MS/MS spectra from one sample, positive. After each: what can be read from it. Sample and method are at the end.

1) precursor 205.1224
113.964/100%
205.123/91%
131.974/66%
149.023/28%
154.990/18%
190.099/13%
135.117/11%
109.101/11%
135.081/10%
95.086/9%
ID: Reads as inorganic or metal-containing ion. Elutes at 408 s.

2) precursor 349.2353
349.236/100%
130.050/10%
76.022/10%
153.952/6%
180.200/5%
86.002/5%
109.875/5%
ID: Tentative composition C19H34NaO4+. This ion alone may not settle the call. Elutes at 400 s.

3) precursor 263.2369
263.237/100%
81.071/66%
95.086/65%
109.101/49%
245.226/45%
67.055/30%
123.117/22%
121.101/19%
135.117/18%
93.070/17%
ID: Ion formula C18H31O+; adduct and structure open. Elutes at 422 s.
Peaks: 67.055: C5H7+ | 81.071: C6H9+ | 93.070: C7H9+ | 95.086: C7H11+ | 109.101: C8H13+ | 121.101: C9H13+ | 123.117: C9H15+ | 135.117: C10H15+ | 245.226: C18H29+ (loss of H2O) | 263.237: C18H31O+ precursor

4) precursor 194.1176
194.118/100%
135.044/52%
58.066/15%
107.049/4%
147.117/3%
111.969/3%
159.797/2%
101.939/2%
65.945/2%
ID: Tentatively (4-carboxyphenyl)methyl-trimethylazanium, C[N+](C)(C)Cc1ccc(C(=O)O)cc1 (C11H16NO2, [M]+). Elutes at 448 s.
Candidates for C11H16NO2 [M]+, with the chance of each: (4-carboxyphenyl)methyl-trimethylazanium, C[N+](C)(C)Cc1ccc(C(=O)O)cc1 0.58 | (3-carboxyphenyl)methyl-trimethylazanium, C[N+](C)(C)Cc1cccc(C(=O)O)c1 0.06 | something else 0.36
Peaks: 58.066: C3H8N+ | 107.049: C7H7O+ (loss of C4H9NO) | 135.044: C8H7O2+ (loss of C3H9N) | 194.118: C11H16NO2+ precursor

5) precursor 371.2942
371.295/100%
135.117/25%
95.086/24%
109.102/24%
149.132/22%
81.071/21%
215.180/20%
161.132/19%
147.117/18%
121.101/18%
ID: Likely Methyl Deoxycholate, COC(=O)CCC(C)C1CCC2C3CCC4CC(O)CCC4(C)C3CC(O)C12C or a close isomer (C25H42O4, [M+H-2H2O]+). Class: Steroids and steroid derivatives. Elutes at 404 s.
Candidates, with the chance of each: Methyl Deoxycholate, COC(=O)CCC(C)C1CCC2C3CCC4CC(O)CCC4(C)C3CC(O)C12C as [M+H-2H2O]+ 0.24 | COC(=O)CCC(C)C1CCC2C3C(O)CC4CC(O)CCC4(C)C3CCC12C as [M+H-2H2O]+ 0.06 | COC(=O)CCC(C)C1CCC2C3CCC4C=CCCC4(C)C3CC(O)C12C as [M+H-H2O]+ 0.05 | COC(=O)CCC(C)C1CCC2C3CCC4CC(O)CCC4(C)C3C(O)CC12C as [M+H-2H2O]+ 0.05 | CC(CCC(=O)O)C1(C)CCC2C3C(O)CC4CC(O)CCC4(C)C3CCC21C as [M+H-2H2O]+ 0.03 | something else 0.57
Peaks: 81.071: C6H9+ | 95.086: C7H11+ | 109.102: C8H13+ | 121.101: C9H13+ | 135.117: C10H15+ | 147.117: C11H15+ | 149.132: C11H17+ | 161.132: C12H17+ | 215.180: C16H23+ | 371.295: C25H39O2+ precursor

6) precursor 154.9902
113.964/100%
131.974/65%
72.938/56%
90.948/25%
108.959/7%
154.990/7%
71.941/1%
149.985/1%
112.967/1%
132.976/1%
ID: Reads as inorganic or metal-containing ion. Elutes at 442 s.

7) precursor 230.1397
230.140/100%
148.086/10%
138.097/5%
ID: C12H16N5+; most likely C12H15N5 as [M+H]+. No structure assigned. This scan alone may not settle the call. Elutes at 411 s.
Peaks: 148.086: C8H10N3+ (loss of C4H6N2) | 230.140: C12H16N5+ precursor

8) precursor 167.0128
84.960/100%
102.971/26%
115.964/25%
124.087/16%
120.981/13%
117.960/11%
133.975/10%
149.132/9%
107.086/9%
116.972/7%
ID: Reads as inorganic or metal-containing ion. Elutes at 414 s.

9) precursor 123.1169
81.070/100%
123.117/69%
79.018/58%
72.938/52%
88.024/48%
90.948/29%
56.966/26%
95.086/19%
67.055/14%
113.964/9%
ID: Ion formula C9H15+; adduct and structure open. Elutes at 448 s.

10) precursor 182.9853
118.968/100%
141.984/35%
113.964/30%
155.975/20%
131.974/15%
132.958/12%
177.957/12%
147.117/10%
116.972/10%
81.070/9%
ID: Reads as inorganic or metal-containing ion. Elutes at 430 s.

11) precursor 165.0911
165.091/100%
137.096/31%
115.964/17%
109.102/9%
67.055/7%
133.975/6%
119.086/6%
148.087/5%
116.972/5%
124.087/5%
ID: C10H13O2+; most likely C10H12O2 as [M+H]+. No structure assigned. Elutes at 430 s.
Candidates for C10H12O2 [M+H]+, with the chance of each: CC1=C2CCC(C)C=C2OC1=O 0.15 | 2,4,6-trimethylbenzoic acid, Cc1cc(C)c(C(=O)O)c(C)c1 0.08 | 3,5,5-trimethyl-4H-cyclopenta[b]furan-2-one, CC1=C2CC(C)(C)C=C2OC1=O 0.04 | 3,7-dimethyl-5,6-dihydro-4H-1-benzofuran-2-one, CC1=C2OC(=O)C(C)=C2CCC1 0.03 | something else 0.70
Peaks: 67.055: C5H7+ (loss of C5H6O2) | 109.102: C8H13+ (loss of C2O2) | 119.086: C9H11+ (loss of CH2O2) | 137.096: C9H13O+ (loss of CO) | 165.091: C10H13O2+ precursor

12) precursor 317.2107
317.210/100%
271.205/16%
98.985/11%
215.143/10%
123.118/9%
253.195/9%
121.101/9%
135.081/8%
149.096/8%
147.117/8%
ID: C20H29O3+; most likely C20H28O3 as [M+H]+. No structure assigned. Elutes at 398 s.
Candidates, with the chance of each: 7-oxo-13-epi-pimara-8,15-dien-18-oic acid, C=CC1(C)CCC2=C(C1)C(=O)CC1C(C)(C(=O)O)CCCC21C as [M+H]+ 0.13 | C=CC1(C)CCC2=C(CCC3C(C)(C(=O)O)CCCC23C)C1=O as [M+H]+ 0.12 | CC(C)C1(O)C=C2C(=O)CC3C(C)(C(=O)O)CCCC3(C)C2CC1 as [M+H-H2O]+ 0.10 | C=CC1(C)CC2CCC3C(C)(C(=O)O)CCCC3(C)C2=CC1=O as [M+H]+ 0.08 | something else 0.57
Peaks: 121.101: C9H13+ | 123.118: C9H15+ | 135.081: C9H11O+ | 147.117: C11H15+ | 149.096: C10H13O+ | 215.143: C15H19O+ | 253.195: C19H25+ (loss of CH2O2 + H2O) | 271.205: C19H27O+ (loss of CH2O2) | 317.210: C20H29O3+ precursor

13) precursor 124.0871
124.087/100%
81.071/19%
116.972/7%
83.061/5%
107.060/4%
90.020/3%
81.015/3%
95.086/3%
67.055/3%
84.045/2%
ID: C6H10N3+; most likely C6H9N3 as [M+H]+. No structure assigned. Elutes at 402 s.

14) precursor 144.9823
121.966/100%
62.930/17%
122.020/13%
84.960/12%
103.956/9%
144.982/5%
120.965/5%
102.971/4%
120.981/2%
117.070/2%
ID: Reads as inorganic or metal-containing ion. Elutes at 424 s.

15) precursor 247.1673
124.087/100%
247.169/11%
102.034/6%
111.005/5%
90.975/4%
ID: Tentative composition C12H19N6+. This scan alone may not settle the call. Elutes at 399 s.
Peaks: 102.034: C7H4N+ | 124.087: C6H10N3+ | 247.169: C12H19N6+ precursor

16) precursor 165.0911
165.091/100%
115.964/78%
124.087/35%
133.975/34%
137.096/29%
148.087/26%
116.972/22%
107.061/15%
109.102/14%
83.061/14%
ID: Tentative composition C10H13O2+. Elutes at 399 s.

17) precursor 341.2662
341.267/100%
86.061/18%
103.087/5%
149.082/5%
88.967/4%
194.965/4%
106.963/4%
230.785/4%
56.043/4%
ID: Ion formula C18H38NaO4+; adduct and structure open. This ion alone may not settle the call. Elutes at 427 s.

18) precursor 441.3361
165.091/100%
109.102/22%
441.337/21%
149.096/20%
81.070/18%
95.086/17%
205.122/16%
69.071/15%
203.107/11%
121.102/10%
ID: [M+H]+ of C29H44O3; a weak lead is 13'-hydroxy-alpha-tocotrienol, CC(=CCCC(C)=CCCC(C)=CCCC1(C)CCc2c(C)c(O)c(C)c(C)c2O1)CO or something close to it. Elutes at 402 s.
Candidates for C29H44O3 [M+H]+, with the chance of each: 13'-hydroxy-alpha-tocotrienol, CC(=CCCC(C)=CCCC(C)=CCCC1(C)CCc2c(C)c(O)c(C)c(C)c2O1)CO 0.34 | Vatiquinone, CC(C)=CCCC(C)=CCCC(C)=CCCC(C)(O)CCC1=C(C)C(=O)C(C)=C(C)C1=O 0.06 | something else 0.60
Peaks: 69.071: C5H9+ | 81.070: C6H9+ | 95.086: C7H11+ | 109.102: C8H13+ | 121.102: C9H13+ | 149.096: C10H13O+ | 165.091: C10H13O2+ | 203.107: C13H15O2+ | 205.122: C13H17O2+ | 441.337: C29H45O3+ precursor

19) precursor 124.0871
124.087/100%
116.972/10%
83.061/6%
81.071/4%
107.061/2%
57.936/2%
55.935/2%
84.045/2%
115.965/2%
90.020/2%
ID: Ion formula C6H10N3+; adduct and structure open. Elutes at 433 s.

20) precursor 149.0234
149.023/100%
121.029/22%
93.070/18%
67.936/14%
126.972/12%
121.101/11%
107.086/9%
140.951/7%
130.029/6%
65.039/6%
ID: Tentative composition C8H5O3+. Elutes at 436 s.

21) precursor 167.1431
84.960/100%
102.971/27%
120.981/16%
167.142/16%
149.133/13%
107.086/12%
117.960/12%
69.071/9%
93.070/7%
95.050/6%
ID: Ion formula C11H19O+; adduct and structure open. Some main peaks are unassigned, so the spectrum may be mixed. Elutes at 412 s.

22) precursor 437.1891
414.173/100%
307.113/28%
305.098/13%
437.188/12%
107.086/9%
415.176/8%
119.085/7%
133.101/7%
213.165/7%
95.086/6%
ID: Low-mass fragments fit 133.101 C10H13+, 119.085 C9H11+, 107.086 C8H11+. No confident formula. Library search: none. Elutes at 416 s.

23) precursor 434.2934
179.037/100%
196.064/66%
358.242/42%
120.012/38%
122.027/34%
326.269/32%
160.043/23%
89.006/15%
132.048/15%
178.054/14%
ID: [M+H]+ of C22H43NO5S; a weak lead is CCCCCCCCCCCCCCCC(=O)NC(CSCC(O)CO)C(=O)O or something close to it. Class: Carboxylic acids and derivatives. Elutes at 405 s.
Candidates for C22H43NO5S [M+H]+, with the chance of each: CCCCCCCCCCCCCCCC(=O)NC(CSCC(O)CO)C(=O)O 0.51 | CCCCCCCCCCCCCCCC(=O)NC(CSC(CO)CO)C(=O)O 0.09 | something else 0.40
Peaks: 89.006: C3H5OS+ | 120.012: C3H6NO2S+ | 122.027: C3H8NO2S+ | 132.048: C5H10NOS+ | 160.043: C6H10NO2S+ | 178.054: C6H12NO3S+ | 179.037: C6H11O4S+ | 196.064: C6H14NO4S+ | 326.269: C19H36NO3+ | 358.242: C19H36NO3S+ (loss of C3H8O2)

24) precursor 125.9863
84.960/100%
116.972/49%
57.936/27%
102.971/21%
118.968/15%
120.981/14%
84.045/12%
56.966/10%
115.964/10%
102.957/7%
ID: Reads as inorganic or metal-containing ion. Elutes at 451 s.

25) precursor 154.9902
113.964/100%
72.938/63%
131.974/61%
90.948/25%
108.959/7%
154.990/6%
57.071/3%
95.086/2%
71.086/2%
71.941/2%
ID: Reads as inorganic or metal-containing ion. Elutes at 412 s.

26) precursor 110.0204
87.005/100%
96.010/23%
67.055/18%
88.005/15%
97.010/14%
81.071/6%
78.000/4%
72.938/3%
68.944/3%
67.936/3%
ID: No confident formula. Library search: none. Elutes at 400 s.

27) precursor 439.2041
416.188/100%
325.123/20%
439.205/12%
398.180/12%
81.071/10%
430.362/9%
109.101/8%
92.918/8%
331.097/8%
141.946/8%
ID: Low-mass fragments fit 109.101 C8H13+, 81.071 C6H9+. No confident formula. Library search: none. Elutes at 449 s.

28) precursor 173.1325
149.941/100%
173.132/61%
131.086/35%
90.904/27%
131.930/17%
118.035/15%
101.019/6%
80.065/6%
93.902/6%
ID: Ion formula C13H17+; adduct and structure open. This scan alone may not settle the call. Some main peaks are unassigned, so the spectrum may be mixed. Elutes at 443 s.

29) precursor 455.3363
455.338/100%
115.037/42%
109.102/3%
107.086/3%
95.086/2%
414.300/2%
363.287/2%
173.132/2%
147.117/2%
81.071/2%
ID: Low-mass fragments fit 109.102 C8H13+, 107.086 C8H11+, 95.086 C7H11+. No confident formula. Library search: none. Elutes at 418 s.

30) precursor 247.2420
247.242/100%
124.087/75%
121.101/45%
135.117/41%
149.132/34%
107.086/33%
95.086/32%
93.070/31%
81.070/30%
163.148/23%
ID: Ion formula C18H31+; adduct and structure open. Elutes at 409 s.
Peaks: 81.070: C6H9+ | 93.070: C7H9+ | 95.086: C7H11+ | 107.086: C8H11+ | 121.101: C9H13+ | 135.117: C10H15+ | 149.132: C11H17+ (loss of C7H14) | 163.148: C12H19+ (loss of C6H12) | 247.242: C18H31+ precursor

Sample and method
Species: Rattus norvegicus
Acquired on: Q Exactive
Sample: strain: Sprague Dawley; extract: methanol-water methanol-water (1:1); treatment: prebiotic diet (GOS and polydextrose); time: time point 2; material: feces; latitude and longitude as deposited: 42.06 N, 87.67 W; method: C18 reverse phase, positive mode, Q Exactive
Title: ONR Primary - Stool and Plasma
